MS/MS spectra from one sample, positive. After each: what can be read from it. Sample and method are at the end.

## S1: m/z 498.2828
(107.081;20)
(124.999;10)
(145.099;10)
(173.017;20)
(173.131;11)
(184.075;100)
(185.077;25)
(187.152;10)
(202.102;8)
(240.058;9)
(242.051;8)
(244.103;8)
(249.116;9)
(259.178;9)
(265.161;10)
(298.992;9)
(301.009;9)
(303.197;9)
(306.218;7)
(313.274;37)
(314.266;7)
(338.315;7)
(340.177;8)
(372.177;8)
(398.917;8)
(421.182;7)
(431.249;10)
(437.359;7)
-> Tentative composition C22H45NO9P+. Class: Glycerophospholipids. RT = 355 s.
Peak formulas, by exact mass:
  124.999 C2H6O4P+
  173.131 C13H17+
  184.075 C12H10NO+
  303.197 C19H27O3+
  306.218 C15H33NO3P+
  313.274 C19H37O3+
  314.266 C18H36NO3+
  372.177 C14H31NO8P+

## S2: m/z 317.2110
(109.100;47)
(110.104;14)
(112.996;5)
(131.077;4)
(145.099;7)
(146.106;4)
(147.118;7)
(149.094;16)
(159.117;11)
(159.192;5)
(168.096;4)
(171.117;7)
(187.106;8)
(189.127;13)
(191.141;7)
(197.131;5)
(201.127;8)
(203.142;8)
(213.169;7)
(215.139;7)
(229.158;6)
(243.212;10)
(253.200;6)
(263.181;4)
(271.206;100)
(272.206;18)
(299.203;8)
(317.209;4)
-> C20H29O3+; most likely C20H28O3 as [M+H]+. No structure assigned. RT = 356 s.
Peak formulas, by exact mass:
  109.100 C8H13+
  159.117 C12H15+
  171.117 C13H15+
  189.127 C13H17O+
  191.141 C13H19O+
  197.131 C15H17+
  201.127 C14H17O+
  203.142 C14H19O+
  229.158 C16H21O+
  271.206 C19H27O+
  317.209 C20H29O3+ (precursor)

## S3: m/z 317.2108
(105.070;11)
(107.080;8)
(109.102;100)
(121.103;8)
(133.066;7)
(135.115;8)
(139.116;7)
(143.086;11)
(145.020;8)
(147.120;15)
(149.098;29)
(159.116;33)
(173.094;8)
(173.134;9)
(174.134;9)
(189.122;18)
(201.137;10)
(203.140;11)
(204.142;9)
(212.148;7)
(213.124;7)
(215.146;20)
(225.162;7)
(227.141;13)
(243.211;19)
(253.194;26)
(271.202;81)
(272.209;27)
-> C20H29O3+; most likely C20H28O3 as [M+H]+. No structure assigned. RT = 357 s.
Peak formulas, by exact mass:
  105.070 C8H9+
  109.102 C8H13+
  143.086 C11H11+
  159.116 C12H15+
  225.162 C17H21+
  227.141 C16H19O+
  243.211 C18H27+
  253.194 C19H25+

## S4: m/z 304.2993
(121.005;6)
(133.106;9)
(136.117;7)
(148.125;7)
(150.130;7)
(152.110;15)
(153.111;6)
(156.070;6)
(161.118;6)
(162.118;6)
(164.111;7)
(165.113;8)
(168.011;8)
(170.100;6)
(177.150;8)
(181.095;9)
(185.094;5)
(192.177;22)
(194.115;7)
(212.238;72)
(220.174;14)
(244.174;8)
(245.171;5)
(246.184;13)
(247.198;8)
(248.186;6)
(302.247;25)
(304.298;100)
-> Tentatively Benzododecinium, CCCCCCCCCCCC[N+](C)(C)Cc1ccccc1 or a related isomer (C21H38N, [M]+). RT = 358 s

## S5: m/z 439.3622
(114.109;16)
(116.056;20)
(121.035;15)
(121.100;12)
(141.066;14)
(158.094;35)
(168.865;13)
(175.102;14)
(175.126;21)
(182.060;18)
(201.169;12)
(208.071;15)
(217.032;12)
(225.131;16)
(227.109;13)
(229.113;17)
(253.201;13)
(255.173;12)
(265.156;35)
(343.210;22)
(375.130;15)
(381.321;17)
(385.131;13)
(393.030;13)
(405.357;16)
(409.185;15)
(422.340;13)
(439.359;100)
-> Not annotated. RT = 362 s

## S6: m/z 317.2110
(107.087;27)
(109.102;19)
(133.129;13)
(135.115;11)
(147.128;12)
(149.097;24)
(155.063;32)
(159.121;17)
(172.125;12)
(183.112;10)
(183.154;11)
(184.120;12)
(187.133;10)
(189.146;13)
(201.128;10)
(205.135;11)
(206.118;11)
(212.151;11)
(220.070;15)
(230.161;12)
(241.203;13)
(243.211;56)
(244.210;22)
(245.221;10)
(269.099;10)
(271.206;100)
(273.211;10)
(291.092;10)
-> C20H29O3+; most likely C20H28O3 as [M+H]+. No structure assigned. Some main peaks are unassigned, so the spectrum may be mixed. RT = 364 s

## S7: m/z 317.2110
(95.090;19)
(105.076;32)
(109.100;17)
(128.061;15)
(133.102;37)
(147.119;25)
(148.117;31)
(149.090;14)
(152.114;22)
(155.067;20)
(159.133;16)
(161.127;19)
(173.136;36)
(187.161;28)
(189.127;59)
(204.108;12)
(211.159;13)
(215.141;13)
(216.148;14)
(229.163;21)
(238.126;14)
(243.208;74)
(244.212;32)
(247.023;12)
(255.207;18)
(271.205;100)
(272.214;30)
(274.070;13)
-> Composition C20H29O3+; not identified further. Some main peaks are unassigned, so the spectrum may be mixed. RT = 365 s

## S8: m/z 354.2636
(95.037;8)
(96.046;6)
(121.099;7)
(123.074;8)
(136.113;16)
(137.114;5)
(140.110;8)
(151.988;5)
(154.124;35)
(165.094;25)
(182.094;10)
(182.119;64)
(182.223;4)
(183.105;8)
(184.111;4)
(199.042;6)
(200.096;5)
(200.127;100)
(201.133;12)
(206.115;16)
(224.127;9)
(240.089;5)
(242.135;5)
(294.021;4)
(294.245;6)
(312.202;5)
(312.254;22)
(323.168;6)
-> C20H36NO4+; most likely C20H35NO4 as [M+H]+. No structure assigned. RT = 369 s.
Peak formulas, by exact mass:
  96.046 C5H6NO+
  182.119 C10H16NO2+
  184.111 C13H14N+
  200.127 C10H18NO3+
  224.127 C12H18NO3+
  312.254 C18H34NO3+

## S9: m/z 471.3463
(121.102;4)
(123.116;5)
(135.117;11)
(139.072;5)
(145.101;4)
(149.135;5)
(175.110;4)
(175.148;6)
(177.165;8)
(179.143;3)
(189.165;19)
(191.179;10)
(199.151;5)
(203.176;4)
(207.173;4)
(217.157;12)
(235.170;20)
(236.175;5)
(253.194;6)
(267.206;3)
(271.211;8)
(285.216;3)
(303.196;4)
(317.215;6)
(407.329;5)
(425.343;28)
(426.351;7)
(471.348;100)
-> Tentatively enoxolone, CC1(C(=O)O)CCC2(C)CCC3(C)C(=CC(=O)C4C5(C)CCC(O)C(C)(C)C5CCC43C)C2C1 (C30H46O4, [M+H]+). RT = 371 s.
Structure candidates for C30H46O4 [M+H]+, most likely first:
  enoxolone, CC1(C(=O)O)CCC2(C)CCC3(C)C(=CC(=O)C4C5(C)CCC(O)C(C)(C)C5CCC43C)C2C1 (0.56)
  Obtusilin, CC1CCC2(C(=O)O)CCC3(C)C(=CC(=O)C4C5(C)CCC(O)C(C)(C)C5CCC43C)C2C1C (0.07)
  CC1(C)CCC2(C(=O)O)CCC3(C)C(=CC(=O)C4C5(C)CCC(O)C(C)(C)C5CCC43C)C2C1 (0.05)
  none of these (0.32)
Peak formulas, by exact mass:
  123.116 C9H15+
  135.117 C10H15+
  145.101 C11H13+
  175.110 C12H15O+
  175.148 C13H19+
  177.165 C13H21+
  179.143 C12H19O+
  191.179 C14H23+
  207.173 C14H23O+
  217.157 C15H21O+
  235.170 C15H23O2+
  253.194 C19H25+
  303.196 C19H27O3+
  407.329 C29H43O+
  425.343 C29H45O2+
  471.348 C30H47O4+ (precursor)

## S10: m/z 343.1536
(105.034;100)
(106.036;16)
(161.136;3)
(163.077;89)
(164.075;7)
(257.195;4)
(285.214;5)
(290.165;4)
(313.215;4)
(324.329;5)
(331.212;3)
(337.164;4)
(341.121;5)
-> Composition C20H23O5+; not identified further. A better scan would help confirm this. RT = 377 s

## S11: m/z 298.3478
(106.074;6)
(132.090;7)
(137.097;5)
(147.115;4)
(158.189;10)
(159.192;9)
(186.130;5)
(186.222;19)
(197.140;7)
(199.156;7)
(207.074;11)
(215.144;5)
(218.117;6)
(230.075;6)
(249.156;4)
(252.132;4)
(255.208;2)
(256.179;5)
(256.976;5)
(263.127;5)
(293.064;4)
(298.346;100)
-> Tentative composition C20H44N+. RT = 381 s

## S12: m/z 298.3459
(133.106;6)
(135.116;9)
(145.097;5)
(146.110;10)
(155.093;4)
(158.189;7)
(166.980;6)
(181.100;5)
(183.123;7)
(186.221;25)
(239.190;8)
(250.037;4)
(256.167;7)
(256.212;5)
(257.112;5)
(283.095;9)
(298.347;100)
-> Tentative composition C20H44N+. RT = 382 s

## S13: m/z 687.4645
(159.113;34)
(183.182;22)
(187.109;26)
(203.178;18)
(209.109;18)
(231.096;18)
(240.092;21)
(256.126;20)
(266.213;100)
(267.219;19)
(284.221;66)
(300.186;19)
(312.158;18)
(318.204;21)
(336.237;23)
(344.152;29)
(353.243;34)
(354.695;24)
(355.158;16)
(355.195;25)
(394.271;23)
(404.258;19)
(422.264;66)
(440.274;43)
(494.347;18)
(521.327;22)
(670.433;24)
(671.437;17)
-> Tentative composition C33H63N6O9+. This ion alone may not settle the call. RT = 388 s.
Peak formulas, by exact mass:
  159.113 C7H15N2O2+
  203.178 C15H23+
  240.092 C5H14N5O6+
  266.213 C16H28NO2+
  284.221 C16H30NO3+
  300.186 C9H26N5O6+
  312.158 C19H22NO3+
  344.152 C20H18N5O+
  394.271 C21H36N3O4+
  422.264 C22H36N3O5+
  494.347 C28H48NO6+
  521.327 C22H45N6O8+
  670.433 C33H60N5O9+
  671.437 C32H59N6O9+

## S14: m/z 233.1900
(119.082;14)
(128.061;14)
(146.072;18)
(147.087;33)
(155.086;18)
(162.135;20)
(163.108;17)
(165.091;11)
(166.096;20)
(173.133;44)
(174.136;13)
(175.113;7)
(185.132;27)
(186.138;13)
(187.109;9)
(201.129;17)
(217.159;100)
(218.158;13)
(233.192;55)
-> Tentative composition C16H25O+. RT = 399 s

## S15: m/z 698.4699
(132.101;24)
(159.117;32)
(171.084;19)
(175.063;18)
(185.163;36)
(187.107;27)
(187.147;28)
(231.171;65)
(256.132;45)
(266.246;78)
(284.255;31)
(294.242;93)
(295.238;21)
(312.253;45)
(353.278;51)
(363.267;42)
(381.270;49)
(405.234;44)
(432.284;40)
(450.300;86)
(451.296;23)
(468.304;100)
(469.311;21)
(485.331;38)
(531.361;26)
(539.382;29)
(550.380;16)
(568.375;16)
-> Tentative composition C36H70NNaO8P+. This ion alone may not settle the call. RT = 422 s.
Peak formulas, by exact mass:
  132.101 C6H14NO2+
  159.117 C12H15+
  187.107 C11H16NaO+
  187.147 C14H19+
  231.171 C14H24NaO+
  312.253 C18H34NO3+
  450.300 C22H45NO6P+
  451.296 C24H45NaO4P+
  568.375 C29H56NNaO6P+

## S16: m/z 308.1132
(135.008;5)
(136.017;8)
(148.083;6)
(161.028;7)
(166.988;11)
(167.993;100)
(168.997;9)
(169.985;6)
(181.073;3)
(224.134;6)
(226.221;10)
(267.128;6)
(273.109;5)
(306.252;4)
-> Reads as metal adduct ion. RT = 443 s

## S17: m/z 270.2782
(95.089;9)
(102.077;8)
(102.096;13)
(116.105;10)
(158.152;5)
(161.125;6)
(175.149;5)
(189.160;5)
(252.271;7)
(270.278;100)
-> Tentative composition C17H36NO+. RT = 444 s

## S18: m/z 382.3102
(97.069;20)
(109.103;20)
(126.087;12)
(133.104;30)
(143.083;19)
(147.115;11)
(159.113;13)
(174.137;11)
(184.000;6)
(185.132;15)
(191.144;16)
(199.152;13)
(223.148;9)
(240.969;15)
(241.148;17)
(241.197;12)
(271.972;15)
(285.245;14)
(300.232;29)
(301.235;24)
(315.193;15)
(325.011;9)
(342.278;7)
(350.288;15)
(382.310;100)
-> Composition C26H40NO+; not identified further. A better scan would help confirm this. Some main peaks are unassigned, so the spectrum may be mixed. RT = 455 s

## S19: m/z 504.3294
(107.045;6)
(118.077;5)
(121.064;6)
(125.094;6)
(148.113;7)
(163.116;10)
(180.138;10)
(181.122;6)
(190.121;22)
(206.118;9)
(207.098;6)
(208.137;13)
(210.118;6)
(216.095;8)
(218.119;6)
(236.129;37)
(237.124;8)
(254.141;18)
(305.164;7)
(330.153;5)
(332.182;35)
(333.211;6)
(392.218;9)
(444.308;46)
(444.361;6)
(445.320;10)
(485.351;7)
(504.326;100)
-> Neutral losses: C2H4O2 to 444.308. Fragments with one fitting formula: 148.113 C10H14N+. RT = 460 s

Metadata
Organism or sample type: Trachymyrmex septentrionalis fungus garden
MS platform: maXis
Preparation in this study: Fungus garden extracted with DCM:MeOH 2:1; UPLC on Kinetex 1.7 um C18 column (50x2.1 mm) with maXis Q-TOF (Bruker) ESI MS/MS.
Method: C18 UHPLC, maXis Q-TOF ESI
Extract: DCM:MeOH 2:1
Material: fungus garden
Data set: 20180213 NSF FGA metadata MassIVE
Keywords: Fungus-growing Ants, Trachymyrmex septentrionalis
